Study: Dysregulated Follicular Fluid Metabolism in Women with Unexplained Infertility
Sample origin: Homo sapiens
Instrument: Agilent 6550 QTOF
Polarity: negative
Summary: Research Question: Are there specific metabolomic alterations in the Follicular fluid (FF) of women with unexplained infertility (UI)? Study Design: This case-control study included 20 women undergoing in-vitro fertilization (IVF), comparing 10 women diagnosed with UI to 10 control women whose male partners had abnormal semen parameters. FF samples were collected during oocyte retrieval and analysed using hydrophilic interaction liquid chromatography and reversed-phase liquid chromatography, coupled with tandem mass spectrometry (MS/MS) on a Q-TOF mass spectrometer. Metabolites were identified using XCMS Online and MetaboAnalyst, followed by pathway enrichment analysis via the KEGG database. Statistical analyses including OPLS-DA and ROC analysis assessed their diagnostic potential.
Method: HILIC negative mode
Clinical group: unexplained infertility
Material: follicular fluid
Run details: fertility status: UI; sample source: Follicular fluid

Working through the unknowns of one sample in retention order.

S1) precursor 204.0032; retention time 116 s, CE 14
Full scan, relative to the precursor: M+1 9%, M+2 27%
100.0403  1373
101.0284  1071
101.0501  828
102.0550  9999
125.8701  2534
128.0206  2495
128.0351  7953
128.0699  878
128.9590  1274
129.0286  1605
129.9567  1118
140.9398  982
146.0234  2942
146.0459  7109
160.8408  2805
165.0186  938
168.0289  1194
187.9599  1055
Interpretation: Unassigned.

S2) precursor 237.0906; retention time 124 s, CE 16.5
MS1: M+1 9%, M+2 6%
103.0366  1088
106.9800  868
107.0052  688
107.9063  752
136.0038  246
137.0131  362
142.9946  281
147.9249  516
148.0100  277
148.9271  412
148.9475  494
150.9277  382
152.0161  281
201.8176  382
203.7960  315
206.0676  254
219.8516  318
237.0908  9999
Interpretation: Not annotated.

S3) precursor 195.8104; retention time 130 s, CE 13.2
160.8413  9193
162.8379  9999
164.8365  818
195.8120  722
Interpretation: Likely inorganic or metal-containing ion.

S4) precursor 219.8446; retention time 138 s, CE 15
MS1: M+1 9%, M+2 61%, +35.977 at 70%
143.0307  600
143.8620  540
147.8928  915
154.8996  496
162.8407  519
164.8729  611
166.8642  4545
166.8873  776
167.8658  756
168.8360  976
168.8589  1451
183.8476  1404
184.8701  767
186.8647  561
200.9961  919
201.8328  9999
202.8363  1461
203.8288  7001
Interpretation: Likely inorganic or metal-containing ion.

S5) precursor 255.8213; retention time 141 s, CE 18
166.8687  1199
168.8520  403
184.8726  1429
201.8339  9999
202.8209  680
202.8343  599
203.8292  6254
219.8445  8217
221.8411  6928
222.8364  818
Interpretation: Likely inorganic or metal-containing ion.

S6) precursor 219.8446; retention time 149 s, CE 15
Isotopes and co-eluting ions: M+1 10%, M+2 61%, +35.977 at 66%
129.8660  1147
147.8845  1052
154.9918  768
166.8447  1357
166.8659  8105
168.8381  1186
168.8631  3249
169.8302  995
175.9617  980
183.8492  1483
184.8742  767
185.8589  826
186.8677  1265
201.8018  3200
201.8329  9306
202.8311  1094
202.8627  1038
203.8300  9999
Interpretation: Likely inorganic or metal-containing ion. A better scan would help confirm this.

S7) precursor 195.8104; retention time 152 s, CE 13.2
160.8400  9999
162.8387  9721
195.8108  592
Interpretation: Likely inorganic or metal-containing ion.

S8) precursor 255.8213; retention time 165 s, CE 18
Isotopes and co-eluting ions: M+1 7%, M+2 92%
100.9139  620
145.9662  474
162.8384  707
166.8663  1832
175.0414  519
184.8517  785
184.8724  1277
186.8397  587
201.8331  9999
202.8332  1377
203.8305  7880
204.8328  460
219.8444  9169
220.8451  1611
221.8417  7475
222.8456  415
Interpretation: Likely inorganic or metal-containing ion.

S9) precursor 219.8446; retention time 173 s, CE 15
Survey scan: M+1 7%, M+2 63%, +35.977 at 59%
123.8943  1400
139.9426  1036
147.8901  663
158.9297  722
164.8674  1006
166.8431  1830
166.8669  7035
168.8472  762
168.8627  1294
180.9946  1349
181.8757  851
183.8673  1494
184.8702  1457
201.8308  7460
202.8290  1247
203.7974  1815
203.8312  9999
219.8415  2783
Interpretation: Likely inorganic or metal-containing ion.

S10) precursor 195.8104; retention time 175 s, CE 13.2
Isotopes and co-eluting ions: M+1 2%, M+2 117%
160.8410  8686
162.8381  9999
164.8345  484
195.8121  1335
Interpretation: Likely inorganic or metal-containing ion.

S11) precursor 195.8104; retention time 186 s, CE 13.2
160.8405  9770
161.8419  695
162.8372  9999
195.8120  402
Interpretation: Likely inorganic or metal-containing ion.

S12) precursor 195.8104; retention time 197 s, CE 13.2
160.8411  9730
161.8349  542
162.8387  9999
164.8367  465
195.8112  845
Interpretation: Likely inorganic or metal-containing ion.

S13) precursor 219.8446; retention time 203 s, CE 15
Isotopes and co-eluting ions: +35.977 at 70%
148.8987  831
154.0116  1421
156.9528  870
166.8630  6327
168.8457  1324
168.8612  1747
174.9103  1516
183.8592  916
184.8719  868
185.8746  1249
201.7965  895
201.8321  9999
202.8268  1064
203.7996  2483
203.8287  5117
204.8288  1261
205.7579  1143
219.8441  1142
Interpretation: Likely inorganic or metal-containing ion. A better scan would help confirm this.

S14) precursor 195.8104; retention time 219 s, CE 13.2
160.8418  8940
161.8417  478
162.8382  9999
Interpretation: Likely inorganic or metal-containing ion.

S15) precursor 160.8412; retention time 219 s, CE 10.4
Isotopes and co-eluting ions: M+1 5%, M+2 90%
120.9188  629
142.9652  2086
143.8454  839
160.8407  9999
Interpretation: Likely inorganic or metal-containing ion. A better scan would help confirm this.

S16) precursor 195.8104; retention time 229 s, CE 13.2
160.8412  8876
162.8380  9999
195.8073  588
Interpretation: Likely inorganic or metal-containing ion.

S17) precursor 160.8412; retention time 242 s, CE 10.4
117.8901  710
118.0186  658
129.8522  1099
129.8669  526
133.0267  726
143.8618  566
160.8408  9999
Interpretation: Likely inorganic or metal-containing ion. A better scan would help confirm this.

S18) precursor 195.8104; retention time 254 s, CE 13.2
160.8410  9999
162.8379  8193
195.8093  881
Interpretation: Likely inorganic or metal-containing ion.

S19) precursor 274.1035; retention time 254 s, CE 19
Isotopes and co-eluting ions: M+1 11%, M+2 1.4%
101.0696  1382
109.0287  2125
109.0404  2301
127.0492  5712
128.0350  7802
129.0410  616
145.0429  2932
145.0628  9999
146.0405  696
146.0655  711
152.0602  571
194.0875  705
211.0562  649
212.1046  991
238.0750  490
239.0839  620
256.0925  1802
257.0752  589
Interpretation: Ion formula C10H16N3O6-; adduct and structure open. A better scan would help confirm this.
Assigned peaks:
  109.0287: C6H5O2-
  109.0404: C5H5N2O-
  128.0350: C5H6NO3-
  145.0628: C8H7N3-•
  256.0925: C10H14N3O5- loss of H2O
  257.0752: C10H13N2O6- loss of NH3

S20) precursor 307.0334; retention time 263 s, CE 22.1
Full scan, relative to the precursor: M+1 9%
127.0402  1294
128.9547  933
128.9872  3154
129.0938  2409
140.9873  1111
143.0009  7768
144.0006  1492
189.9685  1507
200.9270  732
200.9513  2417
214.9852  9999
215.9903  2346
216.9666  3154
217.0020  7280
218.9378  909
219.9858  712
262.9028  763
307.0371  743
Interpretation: Ion formula probably C7H17O9P2-.
Assigned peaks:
  128.9872: CH7O3P2-
  140.9873: C2H7O3P2-
  214.9852: C4H9O6P2- loss of C3H8O3
  216.9666: C3H7O7P2- loss of C4H10O2
  217.0020: C4H11O6P2- loss of C3H6O3

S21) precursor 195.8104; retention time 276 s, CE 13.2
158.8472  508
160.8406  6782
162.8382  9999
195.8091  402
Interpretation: Likely inorganic or metal-containing ion.

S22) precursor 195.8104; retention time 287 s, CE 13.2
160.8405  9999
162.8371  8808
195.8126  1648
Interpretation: Likely inorganic or metal-containing ion.

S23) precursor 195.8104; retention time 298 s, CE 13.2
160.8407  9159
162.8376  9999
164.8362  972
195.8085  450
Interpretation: Likely inorganic or metal-containing ion.

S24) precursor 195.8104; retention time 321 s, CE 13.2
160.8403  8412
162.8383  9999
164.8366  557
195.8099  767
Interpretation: Likely inorganic or metal-containing ion.

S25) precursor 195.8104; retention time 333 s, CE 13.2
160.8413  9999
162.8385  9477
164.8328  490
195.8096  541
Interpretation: Likely inorganic or metal-containing ion.
